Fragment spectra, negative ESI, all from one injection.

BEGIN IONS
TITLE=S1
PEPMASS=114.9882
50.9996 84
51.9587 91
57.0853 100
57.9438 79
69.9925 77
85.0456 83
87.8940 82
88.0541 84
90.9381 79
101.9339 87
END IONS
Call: Reads as inorganic or metal-containing ion. (p = 0.65). tR 7.9 min. CE 30.

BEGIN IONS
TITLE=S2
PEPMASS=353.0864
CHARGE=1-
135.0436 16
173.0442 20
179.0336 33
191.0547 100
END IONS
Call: Likely Chlorogenic Acid, O=C(C=Cc1ccc(O)c(O)c1)OC1CC(O)(C(=O)O)CC(O)C1O (C16H18O9, [M-H]-). Likely class: Organooxygen compounds. (p = 0.87). tR 7.9 min. CE 30.
Peak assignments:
135.0436 = C8H7O2- (*C=Cc1ccc(O)c(O)c1)
173.0442 = C7H9O5- (*C1CC(O)(C(=O)O)CC(O)C1O)
179.0336 = C9H7O4- caffeate
191.0547 = C7H11O6- quinate
Candidates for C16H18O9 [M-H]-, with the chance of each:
0.87 Chlorogenic Acid, O=C(C=Cc1ccc(O)c(O)c1)OC1CC(O)(C(=O)O)CC(O)C1O
0.13 none of these

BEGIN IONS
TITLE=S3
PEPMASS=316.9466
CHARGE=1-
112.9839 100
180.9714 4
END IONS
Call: Likely salt cluster ion: C5HO6F6Na2-. (p = 0.95). tR 7.9 min. CE 30.

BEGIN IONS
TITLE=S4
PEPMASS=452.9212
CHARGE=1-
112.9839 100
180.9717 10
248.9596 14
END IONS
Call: Reads as inorganic or metal-containing ion. (p = 0.80). tR 7.9 min. CE 30.

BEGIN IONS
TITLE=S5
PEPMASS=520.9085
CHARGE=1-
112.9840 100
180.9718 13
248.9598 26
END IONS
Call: Reads as inorganic or metal-containing ion. (p = 0.80). tR 7.9 min. CE 30.

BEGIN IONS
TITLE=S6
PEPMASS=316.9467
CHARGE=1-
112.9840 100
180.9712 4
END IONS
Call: Likely salt cluster ion: C5HO6F6Na2-. (p = 0.95). tR 8.0 min. CE 30.

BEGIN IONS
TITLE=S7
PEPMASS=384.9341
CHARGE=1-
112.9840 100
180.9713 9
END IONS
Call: Likely salt cluster ion: C6O6F9Na2-. (p = 0.96). tR 8.0 min. CE 30.

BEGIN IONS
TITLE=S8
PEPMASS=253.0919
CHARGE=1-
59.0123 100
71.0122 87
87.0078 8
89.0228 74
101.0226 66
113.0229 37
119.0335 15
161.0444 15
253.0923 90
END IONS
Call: Tentatively OCC(O)COC1OC(CO)C(O)C(O)C1O or a related isomer (C9H18O8, [M-H]-). Likely class: Glycerolipids. (p = 0.59). tR 8.0 min. CE 30.
Peak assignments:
59.0123 = C2H3O2-
71.0122 = C3H3O2-
87.0078 = C3H3O3-
89.0228 = C3H5O3-
101.0226 = C4H5O3-
113.0229 = C5H5O3-
119.0335 = C4H7O4-
161.0444 = C6H9O5- (loss of C3H8O3)
253.0923 = precursor
Candidates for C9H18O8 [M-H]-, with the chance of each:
0.59 OCC(O)COC1OC(CO)C(O)C(O)C1O
0.14 2-(alpha-galactosyl)glycerol, OCC(CO)OC1OC(CO)C(O)C(O)C1O
0.03 OCC(CO)OC1(O)COC(CO)C(O)C1O
0.24 none of these

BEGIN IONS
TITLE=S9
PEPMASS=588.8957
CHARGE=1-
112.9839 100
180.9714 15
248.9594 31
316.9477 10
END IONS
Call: Reads as inorganic or metal-containing ion. (p = 0.80). tR 8.0 min. CE 30.

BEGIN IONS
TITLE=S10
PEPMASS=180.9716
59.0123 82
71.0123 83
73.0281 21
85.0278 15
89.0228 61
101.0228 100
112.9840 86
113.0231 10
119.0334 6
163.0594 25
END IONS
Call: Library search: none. Formula: undetermined. The spectrum may be mixed. tR 8.0 min. CE 30.

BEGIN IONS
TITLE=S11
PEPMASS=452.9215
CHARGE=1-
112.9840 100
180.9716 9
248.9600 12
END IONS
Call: Reads as inorganic or metal-containing ion. (p = 0.80). tR 8.0 min. CE 30.

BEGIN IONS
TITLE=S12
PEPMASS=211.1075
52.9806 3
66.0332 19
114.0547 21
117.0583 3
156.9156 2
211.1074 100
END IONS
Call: Tentative composition C10H15N2O3-. (p = 0.59). tR 8.0 min. CE 30.
Peak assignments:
66.0332 = C4H4N-
114.0547 = C5H8NO2- (loss of C5H7NO)
211.1074 = precursor
Candidates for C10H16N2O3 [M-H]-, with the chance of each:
0.35 Pro-Pro, O=C(O)C1CCCN1C(=O)C1CCCN1
0.03 2-(cyclobutylcarbamoylamino)-2-cyclopropylacetic acid, O=C(NC1CCC1)NC(C(=O)O)C1CC1
0.62 none of these

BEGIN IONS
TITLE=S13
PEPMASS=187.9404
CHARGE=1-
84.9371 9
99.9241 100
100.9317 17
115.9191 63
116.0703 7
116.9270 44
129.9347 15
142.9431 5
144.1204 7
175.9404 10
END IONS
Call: Reads as inorganic or metal-containing ion. (p = 0.80). tR 8.0 min. CE 30.

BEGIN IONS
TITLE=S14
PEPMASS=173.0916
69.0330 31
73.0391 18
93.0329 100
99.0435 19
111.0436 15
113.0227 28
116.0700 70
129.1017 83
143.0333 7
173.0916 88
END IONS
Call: Tentatively Gly-Val, CC(C)C(NC(=O)CN)C(=O)O or a related isomer (C7H14N2O3, [M-H]-). Likely class: Carboxylic acids and derivatives. (p = 0.55) The spectrum may be mixed. tR 8.0 min. CE 30.
Peak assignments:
69.0330 = C4H5O-
73.0391 = C2H5N2O-
93.0329 = C6H5O- (loss of CH8N2O2)
99.0435 = C5H7O2- (loss of C2H6N2O)
111.0436 = C6H7O2- (loss of CH6N2O)
113.0227 = C5H5O3- (loss of C2H8N2)
116.0700 = C5H10NO2- (loss of C2H3NO)
129.1017 = C6H13N2O- (loss of CO2)
173.0916 = precursor
Candidates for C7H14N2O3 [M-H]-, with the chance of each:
0.23 Gly-Val, CC(C)C(NC(=O)CN)C(=O)O
0.04 Glycylnorvaline, CCCC(NC(=O)CN)C(=O)O
0.73 none of these

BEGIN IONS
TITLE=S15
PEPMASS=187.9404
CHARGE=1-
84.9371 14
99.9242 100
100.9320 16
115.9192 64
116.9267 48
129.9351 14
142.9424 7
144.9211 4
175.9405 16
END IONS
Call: Reads as inorganic or metal-containing ion. (p = 0.80). tR 8.1 min. CE 30.

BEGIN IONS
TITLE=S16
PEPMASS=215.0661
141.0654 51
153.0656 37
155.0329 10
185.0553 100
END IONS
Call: Ion C8H11N2O5-, likely [M-H]- of C8H12N2O5; structure open. Likely class: Carboxylic acids and derivatives. (p = 0.85) The spectrum may be mixed. tR 8.1 min. CE 30.
Peak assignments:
141.0654 = C6H9N2O2- (loss of C2H2O3)
153.0656 = C7H9N2O2- (loss of CH2O3)
155.0329 = C7H7O4- (loss of CH4N2O)
185.0553 = C7H9N2O4- (loss of CH2O)
Candidates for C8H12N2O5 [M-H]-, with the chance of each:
0.20 O=C1CCC(C(=O)NC(CO)C(=O)O)N1
0.80 none of these

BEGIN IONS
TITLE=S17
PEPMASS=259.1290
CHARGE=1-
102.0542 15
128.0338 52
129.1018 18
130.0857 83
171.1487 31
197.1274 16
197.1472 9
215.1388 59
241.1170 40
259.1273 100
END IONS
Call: Tentatively Leu-Glu, CC(C)CC(N)C(=O)NC(CCC(=O)O)C(=O)O or a related isomer (C11H20N2O5, [M-H]-). Likely class: Carboxylic acids and derivatives. (p = 0.69). tR 8.1 min. CE 30.
Peak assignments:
102.0542 = C4H8NO2-
128.0338 = C5H6NO3-
129.1018 = C6H13N2O-
130.0857 = C6H12NO2-
171.1487 = C9H19N2O- (loss of C2O4)
197.1274 = C10H17N2O2- (loss of CH2O3)
215.1388 = C10H19N2O3- (loss of CO2)
241.1170 = C11H17N2O4- (loss of H2O)
259.1273 = precursor
Candidates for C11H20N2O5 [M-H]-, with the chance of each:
0.10 Leu-Glu, CC(C)CC(N)C(=O)NC(CCC(=O)O)C(=O)O
0.07 Isoleucylglutamate, CCC(C)C(N)C(=O)NC(CCC(=O)O)C(=O)O
0.83 none of these

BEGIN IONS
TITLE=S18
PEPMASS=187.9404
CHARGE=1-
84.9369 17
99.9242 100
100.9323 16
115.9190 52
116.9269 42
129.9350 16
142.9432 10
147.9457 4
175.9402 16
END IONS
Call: Reads as inorganic or metal-containing ion. (p = 0.80). tR 8.1 min. CE 30.

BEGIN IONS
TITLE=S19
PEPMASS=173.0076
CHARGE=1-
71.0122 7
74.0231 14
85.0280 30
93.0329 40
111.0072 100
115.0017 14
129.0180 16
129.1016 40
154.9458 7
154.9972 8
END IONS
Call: Ion C6H5O6-, likely [M-H]- of C6H6O6; structure open. (p = 0.87). tR 8.1 min. CE 30.
Peak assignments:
71.0122 = C3H3O2-
85.0280 = C4H5O2- (loss of C2O4)
111.0072 = C5H3O3- (loss of CH2O3)
115.0017 = C4H3O4- (loss of C2H2O2)
129.0180 = C5H5O4- (loss of CO2)

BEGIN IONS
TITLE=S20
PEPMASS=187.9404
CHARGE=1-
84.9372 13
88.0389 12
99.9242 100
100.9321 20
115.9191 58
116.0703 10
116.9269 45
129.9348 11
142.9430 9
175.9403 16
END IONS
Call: Reads as inorganic or metal-containing ion. (p = 0.80). tR 8.2 min. CE 30.

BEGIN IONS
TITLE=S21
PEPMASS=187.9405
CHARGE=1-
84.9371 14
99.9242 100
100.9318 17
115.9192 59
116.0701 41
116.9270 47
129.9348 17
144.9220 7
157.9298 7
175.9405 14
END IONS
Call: Reads as inorganic or metal-containing ion. (p = 0.80). tR 8.2 min. CE 30.

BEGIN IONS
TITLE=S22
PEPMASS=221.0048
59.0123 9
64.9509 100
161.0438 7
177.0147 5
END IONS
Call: Reads as inorganic or metal-containing ion. (p = 0.80). tR 8.3 min. CE 30.

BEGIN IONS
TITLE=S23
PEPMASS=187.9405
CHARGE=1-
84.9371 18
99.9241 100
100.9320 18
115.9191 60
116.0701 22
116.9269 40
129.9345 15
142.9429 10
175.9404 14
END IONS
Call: Reads as inorganic or metal-containing ion. (p = 0.80). tR 8.3 min. CE 30.

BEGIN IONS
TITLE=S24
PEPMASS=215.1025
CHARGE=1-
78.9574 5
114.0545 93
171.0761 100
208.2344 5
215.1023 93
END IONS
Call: [M-H]- of C9H16N2O4; probably H-thr-pro-oh, CC(O)C(N)C(=O)N1CCCC1C(=O)O or a near isomer. Likely class: Carboxylic acids and derivatives. (p = 0.80) The spectrum may be mixed. tR 8.3 min. CE 30.
Peak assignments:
114.0545 = C5H8NO2-
171.0761 = C7H11N2O3- (loss of C2H4O)
215.1023 = precursor
Candidates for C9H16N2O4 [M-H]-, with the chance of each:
0.80 H-thr-pro-oh, CC(O)C(N)C(=O)N1CCCC1C(=O)O
0.04 CC(O)C(N)C(=O)OC(=O)C1CCCN1
0.16 none of these

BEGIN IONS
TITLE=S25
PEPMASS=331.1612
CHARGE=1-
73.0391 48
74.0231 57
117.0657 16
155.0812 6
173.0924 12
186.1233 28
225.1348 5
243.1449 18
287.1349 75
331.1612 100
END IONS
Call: Ion C13H23N4O6-, likely [M-H]- of C13H24N4O6; structure open. Likely class: Polypeptides. (p = 0.98). tR 8.3 min. CE 30.
Peak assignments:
73.0391 = C2H5N2O-
74.0231 = C2H4NO2-
117.0657 = C4H9N2O2-
155.0812 = C7H11N2O2-
173.0924 = C7H13N2O3-
186.1233 = C8H16N3O2-
331.1612 = precursor

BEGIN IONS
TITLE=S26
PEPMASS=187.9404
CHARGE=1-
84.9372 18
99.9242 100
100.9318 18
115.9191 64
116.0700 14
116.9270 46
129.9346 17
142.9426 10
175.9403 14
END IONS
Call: Reads as inorganic or metal-containing ion. (p = 0.80). tR 8.4 min. CE 30.

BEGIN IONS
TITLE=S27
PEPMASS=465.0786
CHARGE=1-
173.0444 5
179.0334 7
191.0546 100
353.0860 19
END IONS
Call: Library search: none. Tentative formulas, best first: C17H22O13P- 0.72. The first would be C17H23O13P as [M-H]-. If C17H22O13P-: fragments: 353.0860 C16H17O9-, 191.0546 C7H11O6-, 179.0334 C9H7O4-, 173.0444 C7H9O5-. tR 8.4 min. CE 30.

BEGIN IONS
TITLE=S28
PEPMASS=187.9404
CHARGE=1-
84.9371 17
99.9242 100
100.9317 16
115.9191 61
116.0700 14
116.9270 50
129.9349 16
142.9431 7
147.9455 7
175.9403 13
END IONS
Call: Reads as inorganic or metal-containing ion. (p = 0.80). tR 8.4 min. CE 30.

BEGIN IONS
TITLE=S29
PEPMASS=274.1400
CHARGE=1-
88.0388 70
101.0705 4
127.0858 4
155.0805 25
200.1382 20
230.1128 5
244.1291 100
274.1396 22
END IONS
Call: Tentatively Val-Ser-Ala, CC(NC(=O)C(CO)NC(=O)C(N)C(C)C)C(=O)O or a related isomer (C11H21N3O5, [M-H]-). Likely class: Polypeptides. (p = 0.52). tR 8.4 min. CE 30.
Peak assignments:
88.0388 = C3H6NO2-
101.0705 = C4H9N2O-
127.0858 = C6H11N2O-
155.0805 = C7H11N2O2-
200.1382 = C9H18N3O2- (loss of C2H2O3)
230.1128 = C9H16N3O4- (loss of C2H4O)
244.1291 = C10H18N3O4- (loss of CH2O)
274.1396 = precursor
Candidates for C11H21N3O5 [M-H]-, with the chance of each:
0.52 Val-Ser-Ala, CC(NC(=O)C(CO)NC(=O)C(N)C(C)C)C(=O)O
0.48 none of these

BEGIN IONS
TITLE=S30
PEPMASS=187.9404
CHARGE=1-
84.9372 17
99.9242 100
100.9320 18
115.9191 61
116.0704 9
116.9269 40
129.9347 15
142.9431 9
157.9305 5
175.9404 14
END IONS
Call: Reads as inorganic or metal-containing ion. (p = 0.80). tR 8.5 min. CE 30.

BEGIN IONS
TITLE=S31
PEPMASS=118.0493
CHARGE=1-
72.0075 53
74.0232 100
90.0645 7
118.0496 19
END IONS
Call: Ion C4H8NO3-, likely [M-H]- of C4H9NO3; structure open. This scan alone may not settle the call. (p = 0.84). tR 8.5 min. CE 30.
Peak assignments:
72.0075 = C2H2NO2- (loss of C2H6O)
74.0232 = C2H4NO2- (loss of C2H4O)
118.0496 = precursor
Candidates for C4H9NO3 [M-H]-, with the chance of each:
0.08 threonine, CC(O)C(N)C(=O)O
0.07 2,3-dihydroxybutanamide, CC(O)C(O)C(N)=O
0.04 O-methylserine, COCC(N)C(=O)O
0.81 none of these

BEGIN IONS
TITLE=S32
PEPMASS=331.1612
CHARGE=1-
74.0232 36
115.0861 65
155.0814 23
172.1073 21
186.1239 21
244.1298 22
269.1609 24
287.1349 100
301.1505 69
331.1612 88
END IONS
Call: Ion C13H23N4O6-, likely [M-H]- of C13H24N4O6; structure open. Likely class: Polypeptides. (p = 0.92). tR 8.5 min. CE 30.
Peak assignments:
74.0232 = C2H4NO2-
115.0861 = C5H11N2O-
155.0814 = C7H11N2O2-
172.1073 = C7H14N3O2-
186.1239 = C8H16N3O2-
269.1609 = C12H21N4O3- (loss of CH2O3)
301.1505 = C12H21N4O5- (loss of CH2O)
331.1612 = precursor
Candidates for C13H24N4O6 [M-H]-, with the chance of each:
0.22 CC(NC(=O)CNC(=O)C(N)C(C)C)C(=O)NC(CO)C(=O)O (in silico)
0.78 none of these

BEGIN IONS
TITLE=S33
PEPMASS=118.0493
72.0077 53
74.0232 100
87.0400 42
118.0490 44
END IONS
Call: Ion C4H8NO3-, likely [M-H]- of C4H9NO3; structure open. This scan alone may not settle the call. (p = 0.84). tR 8.5 min. CE 30.
Peak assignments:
72.0077 = C2H2NO2- (loss of C2H6O)
74.0232 = C2H4NO2- (loss of C2H4O)
118.0490 = precursor
Candidates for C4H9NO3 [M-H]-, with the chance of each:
0.08 threonine, CC(O)C(N)C(=O)O
0.07 2,3-dihydroxybutanamide, CC(O)C(O)C(N)=O
0.04 O-methylserine, COCC(N)C(=O)O
0.81 none of these

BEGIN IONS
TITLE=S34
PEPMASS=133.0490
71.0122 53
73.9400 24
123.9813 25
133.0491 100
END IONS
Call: Tentative composition C5H9O4-. This scan alone may not settle the call. (p = 0.88). tR 8.6 min. CE 30.
Peak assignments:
71.0122 = C3H3O2- (loss of C2H6O2)
133.0491 = precursor

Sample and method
Organism: Homo sapiens
Instrument: Thermo Q Exactive Plus Orbitrap
Preparation in this study: 20 uL jejunum supernatant, biphasic liquid-liquid extraction; HILIC and CSH LC-MS/MS in positive and negative modes on Q Exactive Plus; MS-DIAL processing.
Time: time point 13
Material: jejunum lumen supernatant
Method: HILIC, negative mode
Sample metadata: factor: Time point 13
Dataset: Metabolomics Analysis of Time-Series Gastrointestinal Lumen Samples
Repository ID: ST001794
